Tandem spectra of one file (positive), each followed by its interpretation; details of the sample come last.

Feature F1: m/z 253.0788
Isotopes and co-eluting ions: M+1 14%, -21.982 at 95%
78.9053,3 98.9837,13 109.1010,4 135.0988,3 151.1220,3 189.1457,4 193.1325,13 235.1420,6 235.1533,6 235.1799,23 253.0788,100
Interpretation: Ion formula C9H14N2NaO5+; adduct and structure open. Another ion of the same compound would help confirm this. Elutes at 2.9 min. CE 35.

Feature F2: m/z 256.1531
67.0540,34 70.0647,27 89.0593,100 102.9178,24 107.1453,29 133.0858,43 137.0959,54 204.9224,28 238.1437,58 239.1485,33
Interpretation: Tentative composition C13H22NO4+. This scan alone may not settle the call. Confidence 0.82. Elutes at 2.7 min. CE 35.
Peak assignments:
  67.0540 C5H7+
  70.0647 C4H8N+
  89.0593 C4H9O2+
  133.0858 C6H13O3+
  137.0959 C9H13O+
  238.1437 C13H20NO3+ (H2O lost)

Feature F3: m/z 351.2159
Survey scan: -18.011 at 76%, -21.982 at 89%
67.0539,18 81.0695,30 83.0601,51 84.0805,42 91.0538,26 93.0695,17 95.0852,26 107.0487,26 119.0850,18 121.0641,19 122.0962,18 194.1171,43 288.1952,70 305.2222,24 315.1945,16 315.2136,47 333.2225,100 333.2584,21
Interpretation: Precursor loses 2 H2O to 315.1945. No formula scored well. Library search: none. Elutes at 2.6 min. CE 35.

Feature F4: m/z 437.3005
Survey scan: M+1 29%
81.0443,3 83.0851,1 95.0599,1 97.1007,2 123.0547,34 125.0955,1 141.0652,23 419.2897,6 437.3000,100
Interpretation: Ion C24H41N2O5+, likely [M+H]+ of C24H40N2O5; structure open. This scan alone may not settle the call. Confidence 0.72. Elutes at 2.7 min. CE 35.
Peak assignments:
  81.0443 C4H5N2+
  97.1007 C7H13+
  123.0547 C6H7N2O+
  125.0955 C8H13O+
  141.0652 C6H9N2O2+
  419.2897 C24H39N2O4+ (H2O lost)
  437.3000 precursor

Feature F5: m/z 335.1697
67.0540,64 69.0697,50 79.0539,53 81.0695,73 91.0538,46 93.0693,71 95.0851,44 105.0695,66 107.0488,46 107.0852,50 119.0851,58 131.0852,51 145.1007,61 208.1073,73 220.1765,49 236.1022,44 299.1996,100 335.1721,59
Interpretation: No formula scored well. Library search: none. Elutes at 2.6 min. CE 35.

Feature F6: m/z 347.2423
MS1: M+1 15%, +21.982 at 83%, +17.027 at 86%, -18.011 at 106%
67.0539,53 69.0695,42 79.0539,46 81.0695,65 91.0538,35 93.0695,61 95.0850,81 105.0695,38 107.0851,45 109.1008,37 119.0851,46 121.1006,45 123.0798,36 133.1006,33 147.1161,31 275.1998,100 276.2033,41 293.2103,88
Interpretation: Ion C18H35O6+, likely [M+H]+ of C18H34O6; structure open. Class: Fatty Acyls. Confidence 0.95. Elutes at 2.6 min. CE 35.
Structure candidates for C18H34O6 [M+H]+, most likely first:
  Phloionic acid, O=C(O)CCCCCCCC(O)C(O)CCCCCCCC(=O)O, p=0.30
  none of these, p=0.70
Peak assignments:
  67.0539 C5H7+
  69.0695 C5H9+
  79.0539 C6H7+
  81.0695 C6H9+
  91.0538 C7H7+
  93.0695 C7H9+
  95.0850 C7H11+
  105.0695 C8H9+
  107.0851 C8H11+
  109.1008 C8H13+
  119.0851 C9H11+
  121.1006 C9H13+
  123.0798 C8H11O+
  133.1006 C10H13+
  147.1161 C11H15+
  275.1998 C18H27O2+ (H8O4 lost)
  293.2103 C18H29O3+ (3 H2O lost)

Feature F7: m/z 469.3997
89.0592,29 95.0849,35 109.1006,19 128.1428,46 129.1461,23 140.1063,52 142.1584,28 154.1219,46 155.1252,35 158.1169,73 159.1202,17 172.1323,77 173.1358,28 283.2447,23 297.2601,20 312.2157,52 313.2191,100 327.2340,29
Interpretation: No formula scored well. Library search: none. Elutes at 2.7 min. CE 35.

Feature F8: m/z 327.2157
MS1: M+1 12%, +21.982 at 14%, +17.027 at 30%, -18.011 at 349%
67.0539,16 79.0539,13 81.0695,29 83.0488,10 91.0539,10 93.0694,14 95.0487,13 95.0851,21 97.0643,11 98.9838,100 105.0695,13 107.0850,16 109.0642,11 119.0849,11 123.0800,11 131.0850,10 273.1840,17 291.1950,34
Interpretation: Ion C18H31O5+, likely [M+H]+ of C18H30O5; structure open. Confidence 0.89. Elutes at 2.6 min. CE 35.
Peak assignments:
  67.0539 C5H7+
  79.0539 C6H7+
  81.0695 C6H9+
  83.0488 C5H7O+
  91.0539 C7H7+
  93.0694 C7H9+
  95.0487 C6H7O+
  95.0851 C7H11+
  97.0643 C6H9O+
  105.0695 C8H9+
  107.0850 C8H11+
  109.0642 C7H9O+
  119.0849 C9H11+
  123.0800 C8H11O+
  131.0850 C10H11+
  273.1840 C18H25O2+ (3 H2O lost)
  291.1950 C18H27O3+ (2 H2O lost)

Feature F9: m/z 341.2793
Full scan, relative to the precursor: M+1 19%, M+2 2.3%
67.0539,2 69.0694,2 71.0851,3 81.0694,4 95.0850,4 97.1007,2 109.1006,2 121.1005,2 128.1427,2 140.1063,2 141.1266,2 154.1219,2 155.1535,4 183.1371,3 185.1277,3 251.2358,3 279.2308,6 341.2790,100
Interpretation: Tentative composition C19H37N2O3+. This scan alone may not settle the call. Confidence 0.70. Elutes at 2.8 min. CE 35.
Peak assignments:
  67.0539 C5H7+
  69.0694 C5H9+
  71.0851 C5H11+
  81.0694 C6H9+
  95.0850 C7H11+
  97.1007 C7H13+
  109.1006 C8H13+
  121.1005 C9H13+
  128.1427 C8H18N+
  140.1063 C8H14NO+
  141.1266 C9H17O+
  154.1219 C9H16NO+
  155.1535 C9H19N2+
  183.1371 C11H19O2+
  185.1277 C9H17N2O2+
  251.2358 C17H31O+ (C2H6N2O2 lost)
  279.2308 C18H31O2+ (CH6N2O lost)
  341.2790 precursor

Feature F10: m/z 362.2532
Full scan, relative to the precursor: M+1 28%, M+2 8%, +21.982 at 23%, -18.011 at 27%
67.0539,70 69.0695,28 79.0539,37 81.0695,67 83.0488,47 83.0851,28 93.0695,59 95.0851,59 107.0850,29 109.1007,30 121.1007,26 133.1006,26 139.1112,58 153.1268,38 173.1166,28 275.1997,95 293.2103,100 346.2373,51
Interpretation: Ion formula C18H36NO6+; adduct and structure open. This scan alone may not settle the call. Confidence 0.96. Elutes at 2.6 min. CE 35.
Peak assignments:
  67.0539 C5H7+
  69.0695 C5H9+
  79.0539 C6H7+
  81.0695 C6H9+
  83.0488 C5H7O+
  83.0851 C6H11+
  93.0695 C7H9+
  95.0851 C7H11+
  107.0850 C8H11+
  109.1007 C8H13+
  121.1007 C9H13+
  133.1006 C10H13+
  139.1112 C9H15O+
  153.1268 C10H17O+
  173.1166 C9H17O3+

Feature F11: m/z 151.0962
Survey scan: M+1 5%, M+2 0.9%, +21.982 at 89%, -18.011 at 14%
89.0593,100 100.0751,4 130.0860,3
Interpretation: Likely Triethylene glycol, OCCOCCOCCO (C6H14O4, [M+H]+). Class: Organooxygen compounds. Confidence 0.81. Elutes at 2.7 min. CE 35.
Structure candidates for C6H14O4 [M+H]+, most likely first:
  Triethylene glycol, OCCOCCOCCO, p=0.81
  none of these, p=0.19
Peak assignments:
  89.0593 C4H9O2+ (*CCOCCO)

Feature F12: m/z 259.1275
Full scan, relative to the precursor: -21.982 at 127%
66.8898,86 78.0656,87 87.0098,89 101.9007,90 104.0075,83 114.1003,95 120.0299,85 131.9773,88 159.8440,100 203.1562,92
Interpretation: Tentative composition C11H19N2O5+. This scan alone may not settle the call. Much of the strong signal is not assigned to this ion. Elutes at 2.7 min. CE 35.

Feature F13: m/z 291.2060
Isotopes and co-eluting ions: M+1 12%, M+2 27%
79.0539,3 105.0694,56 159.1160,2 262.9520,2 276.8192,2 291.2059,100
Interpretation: Tentative composition C17H27N2O2+. Confidence 0.76. Elutes at 2.9 min. CE 35.
Structure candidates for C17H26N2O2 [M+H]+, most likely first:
  CC(=O)N(CCC(=O)NCC(C)C)Cc1ccc(C)cc1, p=0.26
  tert-butyl 4-(2-phenylethyl)piperazine-1-carboxylate, CC(C)(C)OC(=O)N1CCN(CCc2ccccc2)CC1, p=0.05
  3-[acetyl-[(2-methylphenyl)methyl]amino]-N-butylpropanamide, CCCCNC(=O)CCN(Cc1ccccc1C)C(C)=O, p=0.04
  none of these, p=0.65
Peak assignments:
  79.0539 C6H7+
  105.0694 C8H9+
  159.1160 C12H15+
  291.2059 precursor

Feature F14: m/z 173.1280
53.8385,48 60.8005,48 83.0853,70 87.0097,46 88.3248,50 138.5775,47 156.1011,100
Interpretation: Ion C8H17N2O2+, likely [M+H]+ of C8H16N2O2; structure open. The spectrum may be mixed. Elutes at 2.9 min. CE 35.

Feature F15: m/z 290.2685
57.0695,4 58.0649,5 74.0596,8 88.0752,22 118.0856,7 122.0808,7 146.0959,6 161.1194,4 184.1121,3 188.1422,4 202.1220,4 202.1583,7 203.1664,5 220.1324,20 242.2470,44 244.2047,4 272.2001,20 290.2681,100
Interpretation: Tentative composition C16H36NO3+. Confidence 0.81. The spectrum may be mixed. Elutes at 2.7 min. CE 35.
Structure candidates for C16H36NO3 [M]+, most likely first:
  dodecyl-hydroxy-bis(2-hydroxyethyl)azanium, CCCCCCCCCCCC[N+](O)(CCO)CCO, p=0.30
  none of these, p=0.70
Peak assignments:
  57.0695 C4H9+
  58.0649 C3H8N+
  74.0596 C3H8NO+
  88.0752 C4H10NO+
  118.0856 C5H12NO2+
  122.0808 C4H12NO3+
  242.2470 C15H32NO+ (CH4O2 lost)
  290.2681 precursor

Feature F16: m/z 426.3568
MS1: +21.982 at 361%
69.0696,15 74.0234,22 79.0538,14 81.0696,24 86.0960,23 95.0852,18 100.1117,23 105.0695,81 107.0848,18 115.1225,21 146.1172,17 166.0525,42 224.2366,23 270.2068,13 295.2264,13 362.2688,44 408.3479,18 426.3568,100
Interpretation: Ion formula C25H48NO4+; adduct and structure open. Class: Fatty Acyls. This scan alone may not settle the call. Confidence 0.98. Elutes at 2.6 min. CE 35.
Peak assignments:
  69.0696 C5H9+
  74.0234 C2H4NO2+
  79.0538 C6H7+
  81.0696 C6H9+
  86.0960 C5H12N+
  95.0852 C7H11+
  100.1117 C6H14N+
  105.0695 C8H9+
  107.0848 C8H11+
  146.1172 C7H16NO2+
  224.2366 C15H30N+
  295.2264 C18H31O3+
  426.3568 precursor

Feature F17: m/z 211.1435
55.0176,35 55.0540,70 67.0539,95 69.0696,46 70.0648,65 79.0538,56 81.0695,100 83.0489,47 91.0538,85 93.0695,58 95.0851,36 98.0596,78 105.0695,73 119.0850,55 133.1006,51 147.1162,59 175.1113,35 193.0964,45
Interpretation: Tentative composition C11H19N2O2+. Confidence 0.86. The spectrum may be mixed. Elutes at 2.6 min. CE 35.
Peak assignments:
  55.0176 C3H3O+
  55.0540 C4H7+
  67.0539 C5H7+
  69.0696 C5H9+
  70.0648 C4H8N+
  79.0538 C6H7+
  81.0695 C6H9+
  83.0489 C5H7O+
  91.0538 C7H7+
  93.0695 C7H9+
  95.0851 C7H11+
  98.0596 C5H8NO+
  105.0695 C8H9+
  119.0850 C9H11+ (C2H8N2O2 lost)
  133.1006 C10H13+ (CH6N2O2 lost)

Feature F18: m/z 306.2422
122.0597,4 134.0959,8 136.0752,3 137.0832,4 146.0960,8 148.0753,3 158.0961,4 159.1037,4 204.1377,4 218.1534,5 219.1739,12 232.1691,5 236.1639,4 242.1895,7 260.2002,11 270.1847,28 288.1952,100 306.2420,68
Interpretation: Ion formula C19H32NO2+; adduct and structure open. This scan alone may not settle the call. The spectrum may be mixed. Elutes at 2.7 min. CE 35.

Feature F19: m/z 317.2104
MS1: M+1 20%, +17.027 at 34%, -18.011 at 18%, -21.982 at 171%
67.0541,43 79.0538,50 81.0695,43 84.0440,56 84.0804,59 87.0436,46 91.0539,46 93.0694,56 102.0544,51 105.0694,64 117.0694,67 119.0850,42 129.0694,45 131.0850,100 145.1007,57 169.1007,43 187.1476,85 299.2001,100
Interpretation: Precursor loses H2O to 299.2001. No formula scored well. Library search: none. Elutes at 2.6 min. CE 35.

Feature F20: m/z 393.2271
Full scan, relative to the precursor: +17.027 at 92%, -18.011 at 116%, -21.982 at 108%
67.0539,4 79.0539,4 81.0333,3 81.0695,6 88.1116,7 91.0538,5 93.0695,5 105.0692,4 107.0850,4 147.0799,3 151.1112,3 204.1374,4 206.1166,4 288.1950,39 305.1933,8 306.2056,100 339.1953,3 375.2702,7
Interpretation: No formula scored well. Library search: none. Elutes at 2.6 min. CE 35.

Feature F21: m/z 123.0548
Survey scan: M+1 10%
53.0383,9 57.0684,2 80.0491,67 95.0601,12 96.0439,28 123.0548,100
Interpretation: Likely Nicotinamide, NC(=O)c1cccnc1 (C6H6N2O, [M+H]+). Class: Pyridines and derivatives. Confidence 0.89. Elutes at 2.8 min. CE 35.
Structure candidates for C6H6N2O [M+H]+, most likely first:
  Nicotinamide, NC(=O)c1cccnc1, p=0.89
  Isonicotinamide, NC(=O)c1ccncc1, p=0.04
  none of these, p=0.07
Peak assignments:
  53.0383 C4H5+ (C2H2N2O lost)
  80.0491 C5H6N+ (HNCO lost)
  95.0601 C5H7N2+ (CO lost)
  96.0439 C5H6NO+ (HCN lost)
  123.0548 precursor

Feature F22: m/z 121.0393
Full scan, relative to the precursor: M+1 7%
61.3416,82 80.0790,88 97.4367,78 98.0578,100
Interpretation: Ion formula C6H5N2O+; adduct and structure open. Another ion of the same compound would help confirm this. Much of the strong signal is not assigned to this ion. Elutes at 2.9 min. CE 35.

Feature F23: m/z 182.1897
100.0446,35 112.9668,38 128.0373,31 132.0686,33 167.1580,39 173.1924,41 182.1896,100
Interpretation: Ion formula C12H24N+; adduct and structure open. This scan alone may not settle the call. Much of the strong signal is not assigned to this ion. Elutes at 2.8 min. CE 35.

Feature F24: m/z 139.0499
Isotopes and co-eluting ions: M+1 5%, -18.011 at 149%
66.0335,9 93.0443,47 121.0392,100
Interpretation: Likely Urocanic acid, O=C(O)C=Cc1cnc[nH]1 or a close isomer (C6H6N2O2, [M+H]+). Class: Azoles. Confidence 0.74. Elutes at 2.8 min. CE 35.
Structure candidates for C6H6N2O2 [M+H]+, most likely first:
  Urocanic acid, O=C(O)C=Cc1cnc[nH]1, p=0.39
  none of these, p=0.61
Peak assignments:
  66.0335 C4H4N+ (C2H3NO2 lost)
  93.0443 C5H5N2+ (CH2O2 lost)
  121.0392 C6H5N2O+ (H2O lost)

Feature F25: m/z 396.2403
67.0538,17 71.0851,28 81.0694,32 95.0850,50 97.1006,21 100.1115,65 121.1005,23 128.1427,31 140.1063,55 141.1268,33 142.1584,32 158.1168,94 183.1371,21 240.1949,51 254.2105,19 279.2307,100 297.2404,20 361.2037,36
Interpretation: Tentative composition C18H38NO6S+. This scan alone may not settle the call. Confidence 0.76. The spectrum may be mixed. Elutes at 2.6 min. CE 35.
Peak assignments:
  67.0538 C5H7+
  71.0851 C5H11+
  81.0694 C6H9+
  95.0850 C7H11+
  97.1006 C7H13+
  121.1005 C9H13+
  141.1268 C9H17O+
  158.1168 C8H16NO2+
  183.1371 C11H19O2+
  240.1949 C14H26NO2+
  254.2105 C15H28NO2+
  297.2404 C18H33O3+ (H5NO3S lost)
  361.2037 C18H33O5S+ (H2O + NH3 lost)

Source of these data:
Sample origin: Homo sapiens
Mass spectrometer: Obitrap ID-X Tribrid
Run details: material: tibial bone; decomposition stage: Skeletonised; method: HILIC, positive ESI, metabolomics; clinical group: deceased body donor; time: 872 days post-mortem
Project: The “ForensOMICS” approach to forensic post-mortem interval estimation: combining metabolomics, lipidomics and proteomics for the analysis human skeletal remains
